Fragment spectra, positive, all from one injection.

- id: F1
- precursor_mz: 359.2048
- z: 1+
327.1221		25
253.0853		6
231.1227		18 = C11H19O5+
199.1329		7 = C11H19O3+
175.0966		24 = C8H15O4+
161.0809		30 = C7H13O4+
153.0543		12 = C8H9O3+
145.1008		6 = C11H13+
143.1065		6 = C8H15O2+
143.0702		99 = C7H11O3+
137.0595		5 = C8H9O2+
135.0808		5 = C9H11O+
129.0909		18 = C7H13O2+
125.0961		41 = C8H13O+
125.0591		27 = C7H9O2+
115.0752		5 = C6H11O2+
111.0802		30 = C7H11O+
111.0439		6 = C6H7O2+
107.0857		26 = C8H11+
97.1012		48 = C7H13+
97.0646		25 = C6H9O+
93.0698		15 = C7H9+
83.0856		100 = C6H11+
81.0701		11 = C6H9+
79.0544		33 = C6H7+
69.0701		58 = C5H9+
67.0546		12 = C5H7+
55.0547		39 = C4H7+
C18H31O7+; most likely C18H30O7 as [M+H]+. No structure assigned. Estimated probability 0.83. tR 233 s.
Ranked candidates for C18H30O7 [M+H]+: 13% 9-[(8-carboxyoctanoyl)oxy]-9-oxononanoic acid, O=C(O)CCCCCCCC(=O)OC(=O)CCCCCCCC(=O)O; 87% something else

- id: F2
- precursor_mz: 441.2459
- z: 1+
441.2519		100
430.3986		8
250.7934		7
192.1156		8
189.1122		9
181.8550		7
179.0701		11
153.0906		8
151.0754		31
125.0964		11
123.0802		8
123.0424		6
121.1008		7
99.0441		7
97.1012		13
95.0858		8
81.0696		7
Low-mass fragments fit 151.0754 C9H11O2+, 125.0964 C8H13O+, 123.0802 C8H11O+, 121.1008 C9H13+, 99.0441 C5H7O2+, 97.1012 C7H13+, 95.0858 C7H11+, 81.0696 C6H9+. Candidate ion formulas, none certain: C23H37O8+ 0.10. tR 236 s.

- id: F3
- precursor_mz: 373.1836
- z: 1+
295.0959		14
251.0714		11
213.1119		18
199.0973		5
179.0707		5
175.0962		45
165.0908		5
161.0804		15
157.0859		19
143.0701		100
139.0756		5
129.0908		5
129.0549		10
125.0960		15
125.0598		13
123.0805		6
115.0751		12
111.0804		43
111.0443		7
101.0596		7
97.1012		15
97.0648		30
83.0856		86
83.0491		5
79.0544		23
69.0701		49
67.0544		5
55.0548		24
Low-mass fragments fit 157.0859 C8H13O3+, 143.0701 C7H11O3+, 129.0908 C7H13O2+, 129.0549 C6H9O3+, 125.0960 C8H13O+, 125.0598 C7H9O2+, 123.0805 C8H11O+, 115.0751 C6H11O2+, 111.0804 C7H11O+, 111.0443 C6H7O2+, 101.0596 C5H9O2+, 97.1012 C7H13+, 97.0648 C6H9O+, 83.0856 C6H11+, 79.0544 C6H7+, 69.0701 C5H9+. tR 230 s.

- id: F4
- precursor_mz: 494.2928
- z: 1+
494.2871		24 = C27H44NO5S+ precursor
414.3362		100 = C27H44NO2+ (SO3 lost)
396.3268		32 = C27H42NO+ (H2O4S lost)
329.0962		5
228.8430		4
64.0648		4
54.0031		3
Tentative composition C27H44NO5S+. Estimated probability 0.87. tR 237 s.

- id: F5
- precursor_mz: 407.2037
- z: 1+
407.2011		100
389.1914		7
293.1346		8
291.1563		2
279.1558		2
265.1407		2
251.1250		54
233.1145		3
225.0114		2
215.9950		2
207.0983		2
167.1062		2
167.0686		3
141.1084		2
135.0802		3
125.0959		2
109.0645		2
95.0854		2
Low-mass fragments fit 135.0802 C9H11O+. Candidate ion formulas, none certain: C20H32NaO7+ 0.39. tR 233 s.

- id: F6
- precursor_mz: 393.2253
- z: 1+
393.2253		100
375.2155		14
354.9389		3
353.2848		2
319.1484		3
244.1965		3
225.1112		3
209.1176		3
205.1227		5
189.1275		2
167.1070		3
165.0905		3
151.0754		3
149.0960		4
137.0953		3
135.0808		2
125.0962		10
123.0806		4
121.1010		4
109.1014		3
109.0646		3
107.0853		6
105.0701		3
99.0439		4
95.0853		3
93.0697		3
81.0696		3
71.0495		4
Mass differences fit H2O to 375.2155. Candidate ion formulas, none certain: C22H33O6+ 0.90. If C22H33O6+: main product ions: 375.2155 C22H31O5+, 225.1112 C12H17O4+, 209.1176 C12H17O3+, 205.1227 C13H17O2+, 189.1275 C13H17O+, 167.1070 C10H15O2+, 165.0905 C10H13O2+, 151.0754 C9H11O2+, 149.0960 C10H13O+, 137.0953 C9H13O+, 135.0808 C9H11O+, 125.0962 C8H13O+, 123.0806 C8H11O+, 121.1010 C9H13+, 109.1014 C8H13+, 109.0646 C7H9O+, 107.0853 C8H11+, 105.0701 C8H9+, 99.0439 C5H7O2+, 95.0853 C7H11+, 93.0697 C7H9+, 81.0696 C6H9+, 71.0495 C4H7O+. tR 234 s.

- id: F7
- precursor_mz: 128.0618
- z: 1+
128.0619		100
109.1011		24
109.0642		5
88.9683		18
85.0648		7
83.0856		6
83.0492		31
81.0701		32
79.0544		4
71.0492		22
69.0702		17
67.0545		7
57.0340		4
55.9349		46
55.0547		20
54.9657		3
Low-mass fragments fit 67.0545 C5H7+. tR 238 s.

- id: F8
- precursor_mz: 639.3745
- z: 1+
594.3370		5
593.3325		36 = C33H45N4O6+ (C2H6O lost)
469.2538		11
468.2488		83 = C26H34N3O5+
450.2385		2
408.2295		4
345.1759		7
344.1727		100 = C19H24N2O4+•
343.1650		32 = C19H23N2O4+
329.1488		12 = C18H21N2O4+
303.1698		3
302.1576		3
301.1539		39 = C17H21N2O3+
289.1534		7 = C16H21N2O3+
285.1596		11 = C17H21N2O2+
283.1445		2
273.1591		3
271.1433		4 = C16H19N2O2+
245.1277		3
231.1127		8 = C13H15N2O2+
211.1233		2
180.1017		8 = C10H14NO2+
178.0862		2
126.0911		8 = C7H12NO+
83.0856		9 = C6H11+
55.0547		5 = C4H7+
Tentative composition C35H51N4O7+. Class: Tetrapyrroles and derivatives. Estimated probability 0.77. tR 238 s.

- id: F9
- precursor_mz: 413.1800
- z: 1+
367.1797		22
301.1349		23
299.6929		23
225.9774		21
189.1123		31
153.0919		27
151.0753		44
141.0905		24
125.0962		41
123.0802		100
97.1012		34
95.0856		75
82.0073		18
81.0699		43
Candidate ion formulas, none certain: C20H29O9+ 0.77. If right, neutral C20H28O9, [M+H]+. If C20H29O9+: assigned ions: 189.1123 C9H17O4+, 151.0753 C9H11O2+, 141.0905 C8H13O2+, 125.0962 C8H13O+, 123.0802 C8H11O+, 97.1012 C7H13+, 95.0856 C7H11+, 81.0699 C6H9+. tR 235 s.

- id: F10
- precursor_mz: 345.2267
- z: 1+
313.1059		22
275.3323		5
256.8913		5
217.1433		41 = C11H21O4+
182.0532		10
181.1219		5 = C11H17O2+
181.0497		7 = C9H9O4+
137.0600		6 = C8H9O2+
129.0908		11 = C7H13O2+
125.0964		36 = C8H13O+
111.0803		33 = C7H11O+
107.0855		26 = C8H11+
105.0126		6
105.0057		4
98.0991		5
97.1013		42 = C7H13+
95.0851		8 = C7H11+
93.0699		17 = C7H9+
91.0539		5 = C7H7+
83.0856		100 = C6H11+
81.0702		8 = C6H9+
79.0544		23 = C6H7+
69.0701		11 = C5H9+
67.0546		11 = C5H7+
55.0546		58 = C4H7+
55.0183		8 = C3H3O+
Tentative composition C18H33O6+. tR 235 s.

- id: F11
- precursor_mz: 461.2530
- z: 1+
407.2218		25 = C26H31O4+ (3 H2O lost)
247.1689		67 = C16H23O2+
243.1388		8
213.1289		10
205.1214		12 = C13H17O2+
197.1326		9 = C15H17+
189.1274		10 = C13H17O+
187.1476		9 = C14H19+
187.1117		24 = C13H15O+
185.1324		9 = C14H17+
183.1167		22 = C14H15+
173.0966		10 = C12H13O+
161.0962		11 = C11H13O+
159.1169		11 = C12H15+
151.0756		8 = C9H11O2+
147.1166		9 = C11H15+
145.1014		11 = C11H13+
125.0964		9 = C8H13O+
123.0810		19 = C8H11O+
119.0855		10 = C9H11+
109.0645		9 = C7H9O+
107.0854		10 = C8H11+
99.0440		100 = C5H7O2+
93.0698		11 = C7H9+
81.0702		9 = C6H9+
71.0494		37 = C4H7O+
69.0700		10 = C5H9+
69.0339		9 = C4H5O+
C26H37O7+; most likely C26H36O7 as [M+H]+. No structure assigned. Estimated probability 0.73. tR 238 s.

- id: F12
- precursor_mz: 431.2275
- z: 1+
287.1479		68 = C14H23O6+
249.0755		36
245.1389		12 = C12H21O5+
227.1281		41 = C12H19O4+
189.1120		66 = C9H17O4+
171.1017		11 = C9H15O3+
153.0908		8 = C9H13O2+
151.0750		53 = C9H11O2+
143.1070		7 = C8H15O2+
141.0905		8 = C8H13O2+
139.0755		7 = C8H11O2+
137.0966		6 = C9H13O+
135.0800		8 = C9H11O+
133.0646		9 = C9H9O+
128.0699		6
125.0959		100 = C8H13O+
123.0804		91 = C8H11O+
121.1006		7 = C9H13+
111.0800		8 = C7H11O+
107.0857		21 = C8H11+
105.0696		8 = C8H9+
97.1011		94 = C7H13+
95.0856		32 = C7H11+
83.0856		26 = C6H11+
81.0698		46 = C6H9+
79.0543		7 = C6H7+
67.0545		12 = C5H7+
55.0547		25 = C4H7+
Tentative composition C21H35O9+. tR 238 s.

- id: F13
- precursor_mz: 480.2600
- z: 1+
480.2607		6 = C25H38NO8+ precursor
283.1676		41
217.1248		4
211.0936		5
189.1273		24 = C13H17O+
137.0593		6 = C8H9O2+
125.0958		4 = C8H13O+
107.0491		100 = C7H7O+
85.0286		5 = C4H5O2+
[M+NH4]+ of C25H34O8; a weak lead is OCC1OC(OC(CCCCc2ccc(O)cc2)CCc2ccc(O)cc2)C(O)C(O)C1O or something close to it. Class: Diarylheptanoids. Estimated probability 0.69. tR 235 s.
Ranked candidates for C25H34O8 [M+NH4]+: 69% OCC1OC(OC(CCCCc2ccc(O)cc2)CCc2ccc(O)cc2)C(O)C(O)C1O; 3% OCC1OC(Oc2ccc(CCCCC(O)CCc3ccc(O)cc3)cc2)C(O)C(O)C1O; 28% something else

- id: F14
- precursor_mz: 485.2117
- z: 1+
485.2146		100 = C25H34NaO8+ precursor
259.1126		6
234.0860		12 = C11H15NaO4+•
185.9030		6
159.1184		6
149.0600		6 = C9H9O2+
[M+Na]+ of C25H34O8; a weak lead is OCC1OC(OC(CCCCc2ccc(O)cc2)CCc2ccc(O)cc2)C(O)C(O)C1O or something close to it. Another ion of the same compound would help confirm this. Estimated probability 0.55. tR 235 s.

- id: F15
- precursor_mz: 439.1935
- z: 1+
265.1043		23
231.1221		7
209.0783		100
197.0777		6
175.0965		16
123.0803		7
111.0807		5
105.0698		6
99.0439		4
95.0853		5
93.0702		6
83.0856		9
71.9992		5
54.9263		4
Low-mass fragments fit 123.0803 C8H11O+, 111.0807 C7H11O+, 105.0698 C8H9+, 95.0853 C7H11+, 93.0702 C7H9+, 83.0856 C6H11+. Candidate ion formulas, none certain: C20H32NaO9+ 0.28. tR 241 s.

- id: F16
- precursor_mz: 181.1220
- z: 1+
181.1219		55 = C11H17O2+ precursor
171.0650		11
163.1116		100 = C11H15O+ (H2O lost)
163.0753		15
145.1011		34 = C11H13+ (2 H2O lost)
139.0755		12 = C8H11O2+ (C3H6 lost)
135.1166		72 = C10H15+ (CH2O2 lost)
135.0803		21 = C9H11O+ (C2H6O lost)
125.0598		18 = C7H9O2+ (C4H8 lost)
121.1011		56 = C9H13+ (C2H4O2 lost)
121.0647		34 = C8H9O+ (C3H8O lost)
119.0854		16 = C9H11+ (C2H6O2 lost)
117.0697		14 = C9H9+ (C2H8O2 lost)
111.0439		10 = C6H7O2+ (C5H10 lost)
107.0854		50 = C8H11+ (C3H6O2 lost)
107.0491		16 = C7H7O+ (C4H10O lost)
99.0438		10 = C5H7O2+ (C6H10 lost)
97.0647		14 = C6H9O+ (C5H8O lost)
95.0854		65 = C7H11+ (C4H6O2 lost)
95.0491		14 = C6H7O+ (C5H10O lost)
93.0698		72 = C7H9+ (C4H8O2 lost)
91.0543		12 = C7H7+ (C4H10O2 lost)
81.0700		26 = C6H9+
79.0544		36 = C6H7+
69.0702		12 = C5H9+
67.0546		24 = C5H7+
65.0390		13 = C5H5+
55.0547		15 = C4H7+
[M+H]+ of C11H16O2, probably Dihydroactinidiolide, CC1(C)CCCC2(C)OC(=O)C=C12. Class: Benzofurans. Estimated probability 0.80. tR 233 s.
Ranked candidates for C11H16O2 [M+H]+: 80% Dihydroactinidiolide, CC1(C)CCCC2(C)OC(=O)C=C12; 20% something else

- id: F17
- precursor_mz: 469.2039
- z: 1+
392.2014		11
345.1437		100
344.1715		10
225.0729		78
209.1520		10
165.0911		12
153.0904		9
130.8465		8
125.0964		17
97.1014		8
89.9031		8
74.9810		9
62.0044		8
Tentative composition C21H34NaO10+. This scan alone may not settle the call. tR 239 s.

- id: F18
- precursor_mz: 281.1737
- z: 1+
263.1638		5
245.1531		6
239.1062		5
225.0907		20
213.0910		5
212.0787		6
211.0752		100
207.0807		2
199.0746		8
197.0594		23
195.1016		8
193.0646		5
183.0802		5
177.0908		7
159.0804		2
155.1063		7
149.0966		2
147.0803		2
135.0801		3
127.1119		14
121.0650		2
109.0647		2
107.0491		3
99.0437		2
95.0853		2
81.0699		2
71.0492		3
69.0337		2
The ion is C16H25O4+. This scan alone may not settle the call. Much of the strong signal is not assigned to this ion. tR 239 s.

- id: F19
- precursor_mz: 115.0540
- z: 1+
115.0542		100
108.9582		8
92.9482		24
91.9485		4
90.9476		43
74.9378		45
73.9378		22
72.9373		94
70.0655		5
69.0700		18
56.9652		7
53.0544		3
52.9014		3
The ion is C9H7+. Another ion of the same compound would help confirm this. Much of the strong signal is not assigned to this ion. tR 234 s.

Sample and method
Organism or sample type: Homo sapiens
Instrument: Q Exactive
Material: stool
Extract: ethanol-water (9:1)
Method: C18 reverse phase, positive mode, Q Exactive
Treatment: baseline (normal sleep)
Time: visit 1
Title: ONR Primary - Stool
Tags: metabolomics, GNPS, Humans, Sleep
